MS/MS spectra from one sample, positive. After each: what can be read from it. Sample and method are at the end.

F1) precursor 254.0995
254.0995; 15.2 [precursor] | 194.0789; 7.2 [C8H13NNaO3+ (loss of C2H4O2)] | 186.1124; 7.2 [C9H16NO3+ (loss of CHNaO2)] | 173.1002; 10.2 | 172.0968; 100.0 [C8H14NO3+ (loss of C2H3NaO2)]
101.0614; 4.3 | 87.0446; 58.0 [C4H7O2+]
Result: Tentatively 2-[acetyl(2-acetyloxyethyl)amino]ethyl acetate, CC(=O)OCCN(CCOC(C)=O)C(C)=O (C10H17NO5, [M+Na]+). Likely class: Carboxylic acids and derivatives. (p = 0.65). RT 6.9 min.
Candidates for C10H17NO5 [M+Na]+, with the chance of each: 2-[acetyl(2-acetyloxyethyl)amino]ethyl acetate, CC(=O)OCCN(CCOC(C)=O)C(C)=O 65% | something else 35%

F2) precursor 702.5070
575.4990; 21.4 | 574.4911; 51.8 | 573.4875; 100.0 [C37H65O4+] | 313.2801; 5.2 | 184.0734; 9.4 [C5H15NO4P+]
169.0284; 11.5 | 135.1171; 7.5 [C10H15+] | 133.1028; 5.7 | 123.1169; 7.1 [C9H15+] | 121.1016; 10.0
109.1016; 12.6 [C8H13+] | 107.0859; 9.0 [C8H11+] | 95.0860; 22.2 [C7H11+] | 93.0704; 14.2 [C7H9+] | 85.1026; 9.2
83.0861; 8.1 [C6H11+] | 81.0705; 21.8 [C6H9+] | 79.0556; 6.8
Result: Tentative composition C38H73NO8P+. (p = 0.68). RT 6.9 min.

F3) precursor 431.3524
207.1051; 12.8 | 193.0885; 8.6 | 181.0886; 7.4 | 177.0937; 8.3 | 173.0812; 12.0
167.0703; 100.0 [C9H11O3+] | 166.0625; 19.3 [C9H10O3+•] | 165.0908; 12.7 [C10H13O2+] | 155.0703; 60.8 [C8H11O3+] | 151.0755; 38.4 [C9H11O2+]
137.0616; 10.4 | 124.0520; 12.9 [C7H8O2+•] | 111.1182; 10.9 | 111.0456; 10.3 | 97.1026; 11.0
85.1019; 13.5 [C6H13+] | 83.0869; 11.2 | 81.0713; 11.2
Result: Composition C28H47O3+; not identified further. A better scan would help confirm this. (p = 0.90). RT 6.9 min.
Candidates for C28H46O3 [M+H]+, with the chance of each: CC(=CCC1=C(O)C(C)=C(C)C(=O)C1=O)CCCC(C)CCCC(C)CCCC(C)C 10% | CC1=C(C)C2=C(CCC(C)(CCCC(C)CCCC(C)CCCC(C)C)O2)C(=O)C1=O 3% | Cc1c(O)cc2c(c1C)OC(C)(CCCC(C)CCCC(C)CCCC(C)C)CC2=O 3% | something else 84%

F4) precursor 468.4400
468.4407; 100.0 [precursor] | 369.3550; 18.9 | 368.3519; 65.1 [C23H46NO2+] | 368.3102; 3.2 | 328.3211; 11.0 [C20H42NO2+]
312.2979; 13.3 | 311.2943; 49.3 [C20H39O2+] | 123.1187; 5.3 | 102.0917; 20.9 [C5H12NO+] | 95.0868; 3.4 [C7H11+]
85.0662; 4.5 | 84.0821; 3.8 | 81.0713; 4.3
Result: [M+H]+ of C29H57NO3; a weak lead is CCCCCCCCCCCCCCCCCC(=O)OCCN1C(C)(C)CC(O)CC1(C)C or something close to it. Likely class: Fatty Acyls. A better scan would help confirm this. (p = 0.70). RT 6.9 min.
Candidates for C29H57NO3 [M+H]+, with the chance of each: CCCCCCCCCCCCCCCCCC(=O)OCCN1C(C)(C)CC(O)CC1(C)C 70% | something else 30%

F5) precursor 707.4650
707.4588; 29.0 [precursor] | 597.4831; 15.6 | 596.4720; 31.3 | 595.4689; 75.4 | 577.5231; 5.8 [C37H69O4+]
574.5019; 7.0 | 573.4880; 15.3 | 451.2291; 5.8 | 134.9835; 100.0 | 121.1026; 6.1
109.1027; 8.5 | 107.0867; 5.1 [C8H11+] | 95.0860; 13.8 [C7H11+] | 93.0714; 9.8 | 85.1026; 6.2
81.0712; 10.8 | 79.0555; 6.1
Result: Likely formula C38H69O8P ([M+Na]+, ion C38H69NaO8P+). Likely class: Glycerophospholipids. A better scan would help confirm this. (p = 0.73). RT 6.9 min.
Candidates for C38H69O8P [M+Na]+, with the chance of each: CCC=CCC=CCC=CCCCCCCCC(=O)OC(COC(=O)CCCCCCCCCCCCCCC)COP(=O)(O)OC 16% | CCC=CCC=CCC=CCCCCCCCCCC(=O)OC(COC(=O)CCCCCCCCCCCCC)COP(=O)(O)OC 9% | CCCCC=CCC=CCCCCCCCC(=O)OC(COC(=O)CCCCCCCC=CCCCCCCC)COP(=O)(O)OC 4% | something else 71%

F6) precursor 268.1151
194.0809; 5.6 [C10H12NO3+ (loss of CH7NaO2)] | 187.1158; 16.1 | 186.1125; 100.0 [C9H16NO3+ (loss of C2H3NaO2)] | 173.1026; 6.5 | 172.0968; 70.4 [C8H14NO3+ (loss of C3H5NaO2)]
101.0601; 49.2 [C5H9O2+] | 98.9846; 10.6 | 87.0446; 46.6 [C4H7O2+]
Result: Tentative composition C11H19NNaO5+. Another ion of the same compound would help confirm this. (p = 0.76). RT 7.0 min.

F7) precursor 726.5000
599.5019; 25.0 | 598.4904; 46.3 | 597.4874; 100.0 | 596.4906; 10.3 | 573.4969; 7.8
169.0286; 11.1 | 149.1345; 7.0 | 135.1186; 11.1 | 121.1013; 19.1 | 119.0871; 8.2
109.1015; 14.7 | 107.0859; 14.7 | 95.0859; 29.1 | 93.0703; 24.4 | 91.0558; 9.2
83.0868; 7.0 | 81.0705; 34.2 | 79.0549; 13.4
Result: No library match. Formula: undetermined. Fragments with one fitting formula: 109.1015 C8H13+, 107.0859 C8H11+, 95.0859 C7H11+, 93.0703 C7H9+, 81.0705 C6H9+, 79.0549 C6H7+. RT 7.0 min.

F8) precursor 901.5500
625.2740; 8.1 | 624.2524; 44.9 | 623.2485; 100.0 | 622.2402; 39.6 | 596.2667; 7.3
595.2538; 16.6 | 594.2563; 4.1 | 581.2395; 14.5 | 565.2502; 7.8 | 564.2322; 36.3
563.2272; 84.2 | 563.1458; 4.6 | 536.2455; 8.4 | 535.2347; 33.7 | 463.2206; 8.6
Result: Tentative composition C55H73N4O7+. RT 7.0 min.

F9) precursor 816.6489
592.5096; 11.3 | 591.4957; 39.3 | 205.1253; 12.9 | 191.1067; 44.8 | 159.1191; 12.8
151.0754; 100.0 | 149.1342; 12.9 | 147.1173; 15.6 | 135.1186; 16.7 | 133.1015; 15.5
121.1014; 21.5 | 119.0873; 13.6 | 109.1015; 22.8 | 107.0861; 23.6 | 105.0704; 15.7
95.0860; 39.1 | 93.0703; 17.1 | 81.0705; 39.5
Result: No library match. Formula: undetermined. Fragments with one fitting formula: 147.1173 C11H15+, 133.1015 C10H13+, 109.1015 C8H13+, 107.0861 C8H11+, 105.0704 C8H9+, 95.0860 C7H11+, 93.0703 C7H9+, 81.0705 C6H9+. RT 7.0 min.

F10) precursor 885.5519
885.5534; 10.0 [precursor] | 608.2578; 29.2 | 607.2542; 70.9 [C35H35N4O6+] | 606.2469; 14.7 [C35H34N4O6+•] | 580.2633; 5.4
579.2601; 13.5 [C34H35N4O5+] | 549.2407; 4.9 | 548.2367; 40.2 | 547.2338; 100.0 [C33H31N4O4+] | 520.2427; 4.1
519.2397; 10.5 [C32H31N4O3+] | 475.2104; 6.2 | 474.2022; 5.0 [C27H28N3O5+]
Result: Likely formula C55H72N4O6 ([M+H]+, ion C55H73N4O6+). Likely class: Tetrapyrroles and derivatives. (p = 0.89). RT 7.0 min.
Candidates for C55H72N4O6 [M+H]+, with the chance of each: C=CC1=C(C)C2=NC1=CC1=NC(=C(CC)C1=CO)C=c1[nH]c3c(c1C)C(=O)C(C(=O)OC)C=3C1=NC(=C2)C(C)C1CCC(=O)OCC=C(C)CCCC(C)CCCC(C)CCCC(C)C 30% | C=CC1=C(C)C2=NC1=CC1=NC(=CC3=NC4=C(C5=NC(=C2)C(C)C5CCC(=O)OCC=C(C)CCCC(C)CCCC(C)CCCC(C)C)C(O)(C(=O)OC)C(=O)C4=C3C)C(CC)=C1C 7% | C=CC1=C2C=C3N=C(C=c4[nH]c5c(c4C)C(=O)C(C(=O)OC)C=5C4=NC(=CC(=N2)C1=CO)C(C)C4CCC(=O)OCC=C(C)CCCC(C)CCCC(C)CCCC(C)C)C(CC)=C3C 4% | something else 59%

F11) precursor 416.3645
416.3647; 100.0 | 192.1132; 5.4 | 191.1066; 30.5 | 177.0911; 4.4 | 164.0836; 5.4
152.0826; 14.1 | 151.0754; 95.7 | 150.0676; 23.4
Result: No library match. Candidate ion formulas, none certain: C24H51NO2P+ (67% of fragment height). RT 7.0 min.

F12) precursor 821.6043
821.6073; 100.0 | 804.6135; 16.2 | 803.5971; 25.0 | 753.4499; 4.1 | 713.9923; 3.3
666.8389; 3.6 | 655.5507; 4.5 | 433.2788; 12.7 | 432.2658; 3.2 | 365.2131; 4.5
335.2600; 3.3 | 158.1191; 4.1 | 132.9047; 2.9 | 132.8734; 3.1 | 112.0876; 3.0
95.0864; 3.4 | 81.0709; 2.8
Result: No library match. Formula: undetermined. Neutral losses: H2O to 803.5971. Fragments with one fitting formula: 95.0864 C7H11+, 81.0709 C6H9+. RT 7.0 min.

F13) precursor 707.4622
707.4648; 27.4 [precursor] | 607.3912; 6.8 | 597.4816; 14.5 | 596.4723; 38.0 | 595.4695; 78.3
574.4918; 8.8 | 573.4884; 15.2 | 551.3268; 8.8 | 495.2645; 8.8 | 440.2149; 5.1
439.2029; 14.3 | 383.1471; 6.2 | 134.9818; 100.0 [CH5NaO4P+] | 121.1027; 6.0 | 109.1014; 6.2 [C8H13+]
95.0860; 14.3 [C7H11+] | 93.0703; 7.7 [C7H9+] | 81.0705; 11.1 [C6H9+]
Result: Likely formula C38H69O8P ([M+Na]+, ion C38H69NaO8P+). Likely class: Glycerophospholipids. A better scan would help confirm this. (p = 0.73). RT 7.0 min.
Candidates for C38H69O8P [M+Na]+, with the chance of each: CCC=CCC=CCC=CCCCCCCCC(=O)OC(COC(=O)CCCCCCCCCCCCCCC)COP(=O)(O)OC 16% | CCC=CCC=CCC=CCCCCCCCCCC(=O)OC(COC(=O)CCCCCCCCCCCCC)COP(=O)(O)OC 9% | CCCCC=CCC=CCCCCCCCC(=O)OC(COC(=O)CCCCCCCC=CCCCCCCC)COP(=O)(O)OC 4% | something else 71%

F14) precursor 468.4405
468.4409; 100.0 [precursor] | 369.3554; 21.3 | 368.3520; 72.1 [C23H46NO2+] | 368.3094; 3.3 | 328.3206; 10.7 [C20H42NO2+]
312.2977; 12.1 | 311.2941; 49.0 [C20H39O2+] | 123.1185; 4.4 | 102.0918; 16.9 [C5H12NO+] | 97.1024; 3.2 [C7H13+]
95.0870; 3.6 | 85.0662; 5.5 | 84.0820; 3.6 | 81.0712; 3.8
Result: [M+H]+ of C29H57NO3; a weak lead is CCCCCCCCCCCCCCCCCC(=O)OCCN1C(C)(C)CC(O)CC1(C)C or something close to it. Likely class: Fatty Acyls. A better scan would help confirm this. (p = 0.70). RT 7.0 min.
Candidates for C29H57NO3 [M+H]+, with the chance of each: CCCCCCCCCCCCCCCCCC(=O)OCCN1C(C)(C)CC(O)CC1(C)C 70% | something else 30%

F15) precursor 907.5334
907.5378; 6.1 [precursor] | 630.2407; 5.2 | 629.2363; 10.0 [C35H34N4NaO6+] | 555.2274; 4.8 | 554.2239; 39.6
553.2207; 100.0 [C33H30N4NaO3+] | 526.2286; 4.1 | 525.2249; 12.1
Result: Tentative composition C55H72N4NaO6+. (p = 0.51). RT 7.0 min.
Candidates for C55H72N4O6 [M+Na]+, with the chance of each: Pheophytin-b, C=Cc1c(C)c2cc3nc(c4c5[nH]c(cc6nc(cc1[nH]2)C(C=O)=C6CC)c(C)c5C(=O)C4C(=O)OC)C(CCC(=O)OCC=C(C)CCCC(C)CCCC(C)CCCC(C)C)C3C 13% | something else 87%

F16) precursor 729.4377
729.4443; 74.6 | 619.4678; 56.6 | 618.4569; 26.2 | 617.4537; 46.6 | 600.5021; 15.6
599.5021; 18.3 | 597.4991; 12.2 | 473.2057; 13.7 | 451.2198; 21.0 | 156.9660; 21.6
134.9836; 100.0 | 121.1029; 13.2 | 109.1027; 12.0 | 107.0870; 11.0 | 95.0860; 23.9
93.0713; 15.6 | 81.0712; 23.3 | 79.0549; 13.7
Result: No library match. Formula: undetermined. Fragments with one fitting formula: 95.0860 C7H11+, 79.0549 C6H7+. RT 7.0 min.

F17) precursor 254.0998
254.0995; 13.0 [precursor] | 194.0788; 5.8 [C8H13NNaO3+ (loss of C2H4O2)] | 186.1125; 6.7 [C9H16NO3+ (loss of CHNaO2)] | 173.1004; 10.2 | 172.0968; 100.0 [C8H14NO3+ (loss of C2H3NaO2)]
87.0446; 52.8 [C4H7O2+]
Result: Tentatively 2-[acetyl(2-acetyloxyethyl)amino]ethyl acetate, CC(=O)OCCN(CCOC(C)=O)C(C)=O (C10H17NO5, [M+Na]+). Likely class: Carboxylic acids and derivatives. (p = 0.65). RT 7.1 min.
Candidates for C10H17NO5 [M+Na]+, with the chance of each: 2-[acetyl(2-acetyloxyethyl)amino]ethyl acetate, CC(=O)OCCN(CCOC(C)=O)C(C)=O 65% | something else 35%

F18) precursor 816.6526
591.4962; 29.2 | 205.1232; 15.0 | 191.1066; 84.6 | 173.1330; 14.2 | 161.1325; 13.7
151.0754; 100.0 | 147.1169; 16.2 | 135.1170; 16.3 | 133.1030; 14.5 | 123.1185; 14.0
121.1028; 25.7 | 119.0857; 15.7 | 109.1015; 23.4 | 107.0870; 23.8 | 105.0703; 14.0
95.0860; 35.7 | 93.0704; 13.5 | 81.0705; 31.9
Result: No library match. Formula: undetermined. Fragments with one fitting formula: 173.1330 C13H17+, 161.1325 C12H17+, 147.1169 C11H15+, 135.1170 C10H15+, 119.0857 C9H11+, 109.1015 C8H13+, 105.0703 C8H9+, 95.0860 C7H11+, 93.0704 C7H9+, 81.0705 C6H9+. RT 7.1 min.

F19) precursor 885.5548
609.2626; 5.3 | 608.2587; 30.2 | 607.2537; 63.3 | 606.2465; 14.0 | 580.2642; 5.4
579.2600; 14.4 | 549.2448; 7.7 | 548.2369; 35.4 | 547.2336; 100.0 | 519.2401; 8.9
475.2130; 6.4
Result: Likely formula C55H72N4O6 ([M+H]+, ion C55H73N4O6+). RT 7.1 min.

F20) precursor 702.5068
575.5007; 26.9 | 574.4909; 52.1 | 573.4876; 100.0 [C37H65O4+] | 239.2371; 5.6 [C16H31O+] | 169.0261; 11.6 [C4H10O5P+]
135.1188; 6.4 | 123.1172; 6.5 [C9H15+] | 121.1015; 10.7 | 109.1015; 13.9 [C8H13+] | 107.0861; 8.2 [C8H11+]
105.0702; 4.7 [C8H9+] | 97.1017; 6.1 [C7H13+] | 95.0860; 22.2 [C7H11+] | 93.0704; 11.8 [C7H9+] | 85.1026; 9.0
83.0861; 8.5 [C6H11+] | 81.0705; 20.3 [C6H9+] | 79.0549; 8.9 [C6H7+]
Result: Tentative composition C38H73NO8P+. (p = 0.68). RT 7.1 min.

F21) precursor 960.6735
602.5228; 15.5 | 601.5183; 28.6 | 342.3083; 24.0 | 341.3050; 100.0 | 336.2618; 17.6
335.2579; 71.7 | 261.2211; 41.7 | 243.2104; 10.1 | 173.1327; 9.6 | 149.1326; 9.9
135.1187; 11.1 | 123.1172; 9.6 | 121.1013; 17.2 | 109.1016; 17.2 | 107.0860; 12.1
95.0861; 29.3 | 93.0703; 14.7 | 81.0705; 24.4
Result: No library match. Formula: undetermined. Fragments with one fitting formula: 173.1327 C13H17+, 149.1326 C11H17+, 123.1172 C9H15+, 109.1016 C8H13+, 107.0860 C8H11+, 95.0861 C7H11+, 93.0703 C7H9+, 81.0705 C6H9+. RT 7.1 min.

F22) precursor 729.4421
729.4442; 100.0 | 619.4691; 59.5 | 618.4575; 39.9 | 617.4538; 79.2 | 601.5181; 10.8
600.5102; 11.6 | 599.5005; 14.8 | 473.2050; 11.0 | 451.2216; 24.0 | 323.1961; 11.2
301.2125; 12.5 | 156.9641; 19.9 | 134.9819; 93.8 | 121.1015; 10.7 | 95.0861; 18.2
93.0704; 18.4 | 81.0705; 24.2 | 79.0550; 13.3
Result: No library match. Formula: undetermined. Fragments with one fitting formula: 95.0861 C7H11+, 93.0704 C7H9+, 81.0705 C6H9+, 79.0550 C6H7+. RT 7.1 min.

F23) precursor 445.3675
429.3729; 40.6 | 417.3724; 37.2 [C28H49O2+ (loss of CO)] | 399.3642; 23.7 [C28H47O+ (loss of CH2O2)] | 177.0936; 22.6 | 167.0702; 55.4 [C9H11O3+]
165.0910; 100.0 [C10H13O2+] | 151.0775; 28.5 | 139.0754; 66.1 [C8H11O2+] | 138.0681; 32.4 [C8H10O2+•] | 137.0597; 58.6 [C8H9O2+]
135.0805; 27.6 [C9H11O+] | 111.1172; 44.0 [C8H15+] | 109.1014; 27.7 [C8H13+] | 97.1017; 53.7 [C7H13+] | 95.0870; 34.9
85.1018; 33.4 [C6H13+] | 83.0861; 64.3 [C6H11+] | 81.0705; 28.8 [C6H9+]
Result: Tentative composition C29H49O3+. A better scan would help confirm this. (p = 0.88). RT 7.2 min.

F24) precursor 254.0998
254.0996; 13.0 [precursor] | 194.0788; 5.7 [C8H13NNaO3+ (loss of C2H4O2)] | 186.1124; 6.7 [C9H16NO3+ (loss of CHNaO2)] | 173.1004; 9.6 | 172.0968; 100.0 [C8H14NO3+ (loss of C2H3NaO2)]
101.0601; 4.1 [C5H9O2+] | 87.0446; 56.4 [C4H7O2+]
Result: Tentatively 2-[acetyl(2-acetyloxyethyl)amino]ethyl acetate, CC(=O)OCCN(CCOC(C)=O)C(C)=O (C10H17NO5, [M+Na]+). (p = 0.65). RT 7.2 min.
Candidates for C10H17NO5 [M+Na]+, with the chance of each: 2-[acetyl(2-acetyloxyethyl)amino]ethyl acetate, CC(=O)OCCN(CCOC(C)=O)C(C)=O 65% | something else 35%

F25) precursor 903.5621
903.5641; 65.7 [precursor] | 626.2863; 23.8 [C36H40N3O7+] | 625.2775; 18.9 [C36H39N3O7+•] | 607.2950; 17.6 [C36H39N4O5+] | 606.2822; 37.4
583.2386; 15.5 | 582.2574; 24.3 | 581.2396; 67.1 [C33H33N4O6+] | 548.2883; 17.1 [C32H40N2O6+•] | 547.2790; 18.4
520.2451; 56.0 [C29H34N3O6+] | 519.2369; 40.4 | 505.2329; 20.3 [C29H33N2O6+] | 493.2642; 21.2 [C36H33N2+] | 492.2512; 55.8 [C28H34N3O5+]
461.2292; 49.9 | 460.2254; 100.0 [C27H30N3O4+] | 459.2262; 21.0 [C23H31N4O6+]
Result: Likely formula C55H74N4O7 ([M+H]+, ion C55H75N4O7+). Likely class: Tetrapyrroles and derivatives. A better scan would help confirm this. (p = 0.84). RT 7.2 min.
Candidates for C55H74N4O7 [M+H]+, with the chance of each: C=Cc1c(C)c2cc3nc(c4c5nc(cc6[nH]c(cc1[nH]2)c(C)c6CC)C(C)=C5C(=O)OC4(O)C(=O)OC)C(CCC(=O)OCC=C(C)CCCC(C)CCCC(C)CCCC(C)C)C3C 15% | C=Cc1c(C)c2cc3nc(c4c5nc(cc6[nH]c(cc1[nH]2)c(C)c6CC)C(C)=C5C1(O)OOC41C(=O)OC)C(CCC(=O)OCC=C(C)CCCC(C)CCCC(C)CCCC(C)C)C3C 3% | something else 82%

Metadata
Organism: Zea mays
Instrument: Q-Exactive
This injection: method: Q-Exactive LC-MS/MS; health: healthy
Project: 3D-Maize I
